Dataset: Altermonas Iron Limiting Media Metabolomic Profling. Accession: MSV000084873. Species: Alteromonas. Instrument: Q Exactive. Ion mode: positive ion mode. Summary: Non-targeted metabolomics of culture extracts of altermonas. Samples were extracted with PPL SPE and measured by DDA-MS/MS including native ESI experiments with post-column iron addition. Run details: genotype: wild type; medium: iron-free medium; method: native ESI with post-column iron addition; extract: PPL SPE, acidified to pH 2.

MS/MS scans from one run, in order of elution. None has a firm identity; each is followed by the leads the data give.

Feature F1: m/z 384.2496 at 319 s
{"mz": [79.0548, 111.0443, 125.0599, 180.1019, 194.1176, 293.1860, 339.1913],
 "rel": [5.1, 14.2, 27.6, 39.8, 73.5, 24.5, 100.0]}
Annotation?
Mass differences fit C2H7N to 339.1913, C3H9NO2 to 293.1860. Tentative formulas, best first: C19H34N3O5+, score 0.57. The first would be C19H33N3O5 as [M+H]+. Assuming C19H34N3O5+: main product ions: 339.1913 C17H27N2O5+, 293.1860 C16H25N2O3+, 194.1176 C11H16NO2+, 180.1019 C10H14NO2+, 125.0599 C7H9O2+, 111.0443 C6H7O2+, 79.0548 C6H7+.

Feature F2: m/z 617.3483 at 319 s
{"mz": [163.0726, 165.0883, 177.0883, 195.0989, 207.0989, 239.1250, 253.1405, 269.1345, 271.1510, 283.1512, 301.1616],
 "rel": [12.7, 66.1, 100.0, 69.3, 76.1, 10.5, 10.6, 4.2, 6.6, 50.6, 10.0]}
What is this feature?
Best ion formula, uncertain: C23H45N12O8+. Estimated probability 0.60.
Candidates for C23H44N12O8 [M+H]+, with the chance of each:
  COCN(COC)c1nc(NCNc2nc(N(COC)COC)nc(N(COC)COC)n2)nc(N(COC)COC)n1 0.21
  other 0.79
Peak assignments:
  207.0989 C8H11N6O+
  195.0989 C7H11N6O+
  177.0883 C7H9N6+
  165.0883 C6H9N6+
  163.0726 C6H7N6+

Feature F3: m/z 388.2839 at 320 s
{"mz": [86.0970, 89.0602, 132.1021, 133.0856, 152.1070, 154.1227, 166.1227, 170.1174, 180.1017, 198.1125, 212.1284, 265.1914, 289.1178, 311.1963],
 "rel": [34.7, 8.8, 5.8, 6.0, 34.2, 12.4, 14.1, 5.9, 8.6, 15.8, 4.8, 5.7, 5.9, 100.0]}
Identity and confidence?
Best ion formula, uncertain: C24H38NO3+. Another ion of the same compound would help confirm this. Estimated probability 0.56.
Peak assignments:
  212.1284 C11H18NO3+
  198.1125 C10H16NO3+
  180.1017 C10H14NO2+
  170.1174 C9H16NO2+
  166.1227 C10H16NO+
  154.1227 C9H16NO+
  152.1070 C9H14NO+
  132.1021 C6H14NO2+
  86.0970 C5H12N+
